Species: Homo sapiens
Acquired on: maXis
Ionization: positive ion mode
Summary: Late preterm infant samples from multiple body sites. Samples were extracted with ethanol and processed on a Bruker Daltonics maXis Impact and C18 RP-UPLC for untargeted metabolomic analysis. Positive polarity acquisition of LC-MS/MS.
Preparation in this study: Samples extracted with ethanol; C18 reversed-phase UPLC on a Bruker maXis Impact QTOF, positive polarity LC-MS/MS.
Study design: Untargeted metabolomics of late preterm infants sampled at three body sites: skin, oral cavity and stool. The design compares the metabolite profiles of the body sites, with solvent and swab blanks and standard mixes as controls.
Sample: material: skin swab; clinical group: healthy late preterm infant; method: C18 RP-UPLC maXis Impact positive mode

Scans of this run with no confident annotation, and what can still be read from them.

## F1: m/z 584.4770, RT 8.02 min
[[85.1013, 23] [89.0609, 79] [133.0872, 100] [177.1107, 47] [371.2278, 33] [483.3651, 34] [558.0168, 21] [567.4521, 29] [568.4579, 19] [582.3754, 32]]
Losses from the precursor: NH3 to 567.4521. Tentatively CCCCCCCCCCCCCCOCCOCCOCCOCCOCCOCCOCCOCCO or a related isomer (C30H62O9, [M+NH4]+). A better scan would help confirm this.
Chance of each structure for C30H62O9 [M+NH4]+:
- CCCCCCCCCCCCCCOCCOCCOCCOCCOCCOCCOCCOCCO: 0.51
- not listed: 0.49

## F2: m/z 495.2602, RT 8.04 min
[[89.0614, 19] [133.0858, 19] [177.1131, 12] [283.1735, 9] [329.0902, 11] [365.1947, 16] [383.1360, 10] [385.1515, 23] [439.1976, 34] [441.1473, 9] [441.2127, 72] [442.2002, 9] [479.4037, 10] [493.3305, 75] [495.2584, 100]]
Losses from the precursor: C4H8 to 439.1976. Fragments with one fitting formula: 89.0614 C4H9O2+. Possible markers: 89.0614 (polyethylene glycol unit).

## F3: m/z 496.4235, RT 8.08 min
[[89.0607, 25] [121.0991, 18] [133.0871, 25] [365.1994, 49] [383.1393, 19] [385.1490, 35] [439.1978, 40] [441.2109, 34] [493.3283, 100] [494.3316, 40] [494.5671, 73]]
Best ion formula, uncertain: C26H58NO7+. A better scan would help confirm this. Some main peaks are unassigned, so the spectrum may be mixed.

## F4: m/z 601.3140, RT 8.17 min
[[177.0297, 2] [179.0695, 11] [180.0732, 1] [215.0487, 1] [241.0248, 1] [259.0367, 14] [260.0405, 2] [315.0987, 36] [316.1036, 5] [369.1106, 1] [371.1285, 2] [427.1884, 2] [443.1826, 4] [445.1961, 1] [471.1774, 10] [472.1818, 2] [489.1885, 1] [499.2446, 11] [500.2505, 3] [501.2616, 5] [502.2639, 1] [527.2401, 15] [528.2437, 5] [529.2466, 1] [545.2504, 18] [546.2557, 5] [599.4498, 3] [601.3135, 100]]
Losses from the precursor: C4H8 to 545.2504. Likely formula C28H51O10P ([M+Na]+, ion C28H51NaO10P+). A better scan would help confirm this.

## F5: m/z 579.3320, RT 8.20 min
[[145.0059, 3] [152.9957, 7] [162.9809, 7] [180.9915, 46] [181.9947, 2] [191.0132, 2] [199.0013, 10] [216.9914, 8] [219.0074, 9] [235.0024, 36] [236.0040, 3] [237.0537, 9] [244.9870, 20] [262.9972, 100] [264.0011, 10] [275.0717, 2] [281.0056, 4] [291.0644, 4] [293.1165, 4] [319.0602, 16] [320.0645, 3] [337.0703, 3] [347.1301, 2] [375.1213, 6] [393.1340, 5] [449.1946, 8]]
Best ion formula, uncertain: C28H52O10P+. A better scan would help confirm this.

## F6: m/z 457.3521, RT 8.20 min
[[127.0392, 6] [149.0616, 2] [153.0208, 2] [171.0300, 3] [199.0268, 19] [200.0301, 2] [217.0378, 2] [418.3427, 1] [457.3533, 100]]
Best ion formula, uncertain: C24H50NaO6+. This ion alone may not settle the call.

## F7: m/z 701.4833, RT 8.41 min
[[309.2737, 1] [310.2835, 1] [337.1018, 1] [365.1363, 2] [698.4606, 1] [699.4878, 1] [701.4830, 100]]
Best ion formula, uncertain: C36H70NaO11+. A better scan would help confirm this.

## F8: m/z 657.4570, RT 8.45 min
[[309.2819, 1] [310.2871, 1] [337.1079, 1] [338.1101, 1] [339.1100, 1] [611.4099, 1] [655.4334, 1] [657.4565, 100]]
The ion is C34H66NaO10+. A better scan would help confirm this.

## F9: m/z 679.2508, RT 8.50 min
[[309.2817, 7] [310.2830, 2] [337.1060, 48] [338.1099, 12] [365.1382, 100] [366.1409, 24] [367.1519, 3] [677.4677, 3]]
Candidate ion formulas, none certain: C40H39O10+, score 0.10.

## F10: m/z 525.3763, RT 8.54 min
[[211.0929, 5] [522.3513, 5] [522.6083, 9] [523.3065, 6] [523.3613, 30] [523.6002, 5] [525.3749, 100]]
Best ion formula, uncertain: C28H54NaO7+. A better scan would help confirm this.

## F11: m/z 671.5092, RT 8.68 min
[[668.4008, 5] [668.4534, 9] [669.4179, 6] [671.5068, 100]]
Best ion formula, uncertain: C37H72N2O6P+. A better scan would help confirm this.

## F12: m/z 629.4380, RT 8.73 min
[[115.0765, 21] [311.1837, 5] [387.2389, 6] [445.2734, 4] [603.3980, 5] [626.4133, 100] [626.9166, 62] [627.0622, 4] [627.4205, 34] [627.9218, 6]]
Best ion formula, uncertain: C36H62NaO7+. A better scan would help confirm this.

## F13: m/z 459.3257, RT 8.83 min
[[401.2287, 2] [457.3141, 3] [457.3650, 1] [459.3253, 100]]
Best ion formula, uncertain: C30H44NaO2+. This ion alone may not settle the call.

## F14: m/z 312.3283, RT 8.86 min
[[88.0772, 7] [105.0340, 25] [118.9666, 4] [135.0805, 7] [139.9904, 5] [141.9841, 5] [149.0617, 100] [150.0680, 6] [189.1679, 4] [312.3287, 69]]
The ion is C20H42NO+. A better scan would help confirm this. Some main peaks are unassigned, so the spectrum may be mixed.

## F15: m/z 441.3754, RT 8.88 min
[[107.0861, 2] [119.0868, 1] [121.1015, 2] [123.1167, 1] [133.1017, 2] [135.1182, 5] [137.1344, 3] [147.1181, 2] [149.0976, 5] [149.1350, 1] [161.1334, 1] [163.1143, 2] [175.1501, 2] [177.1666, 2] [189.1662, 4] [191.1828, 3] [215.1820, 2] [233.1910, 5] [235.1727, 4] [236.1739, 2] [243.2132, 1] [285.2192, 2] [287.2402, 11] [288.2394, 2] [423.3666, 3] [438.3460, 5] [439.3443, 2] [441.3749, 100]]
Losses from the precursor: H2O to 423.3666. Likely formula C30H48O2 ([M+H]+, ion C30H49O2+). A better scan would help confirm this.
Chance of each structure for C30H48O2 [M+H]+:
- 11-oxo-alpha-amyrin, CC1CCC2(C)CCC3(C)C(=CC(=O)C4C5(C)CCC(O)C(C)(C)C5CCC43C)C2C1C: 0.12
- 11-oxo-beta-amyrin, CC1(C)CCC2(C)CCC3(C)C(=CC(=O)C4C5(C)CCC(O)C(C)(C)C5CCC43C)C2C1: 0.10
- not listed: 0.78

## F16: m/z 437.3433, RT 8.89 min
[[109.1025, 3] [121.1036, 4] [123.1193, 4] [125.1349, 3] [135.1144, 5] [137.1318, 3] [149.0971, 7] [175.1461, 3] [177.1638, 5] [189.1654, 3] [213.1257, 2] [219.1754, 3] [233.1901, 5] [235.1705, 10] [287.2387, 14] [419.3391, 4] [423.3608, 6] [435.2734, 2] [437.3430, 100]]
The ion is C30H45O2+. A better scan would help confirm this.

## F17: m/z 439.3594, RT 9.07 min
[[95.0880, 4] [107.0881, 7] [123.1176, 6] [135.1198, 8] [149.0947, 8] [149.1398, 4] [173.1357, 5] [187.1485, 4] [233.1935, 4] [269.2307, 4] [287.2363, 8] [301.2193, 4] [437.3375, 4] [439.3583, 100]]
Fragments: 301.2193 C20H29O2+, 287.2363 C20H31O+, 187.1485 C14H19+, 149.0947 C10H13O+, 123.1176 C9H15+. Best ion formula, uncertain: C30H47O2+.

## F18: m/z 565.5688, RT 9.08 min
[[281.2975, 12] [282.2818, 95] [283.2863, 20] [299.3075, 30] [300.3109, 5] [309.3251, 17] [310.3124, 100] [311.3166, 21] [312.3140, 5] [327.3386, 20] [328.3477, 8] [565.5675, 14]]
Assigned ions: 327.3386 C20H43N2O+, 310.3124 C20H40NO+, 309.3251 C20H41N2+, 299.3075 C18H39N2O+, 282.2818 C18H36NO+, 281.2975 C18H37N2+. Likely N-[2-(hexadecanoylamino)ethyl]octadecanamide, CCCCCCCCCCCCCCCCCC(=O)NCCNC(=O)CCCCCCCCCCCCCCC or a close isomer (C36H72N2O2, [M+H]+). Class: Fatty Acyls.
Chance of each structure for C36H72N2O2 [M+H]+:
- N-[2-(hexadecanoylamino)ethyl]octadecanamide, CCCCCCCCCCCCCCCCCC(=O)NCCNC(=O)CCCCCCCCCCCCCCC: 0.73
- not listed: 0.27

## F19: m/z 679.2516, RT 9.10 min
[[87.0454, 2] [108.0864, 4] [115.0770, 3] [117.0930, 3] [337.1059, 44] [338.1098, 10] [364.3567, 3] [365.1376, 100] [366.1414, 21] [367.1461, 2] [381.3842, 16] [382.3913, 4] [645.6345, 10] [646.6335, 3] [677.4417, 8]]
Unknown.
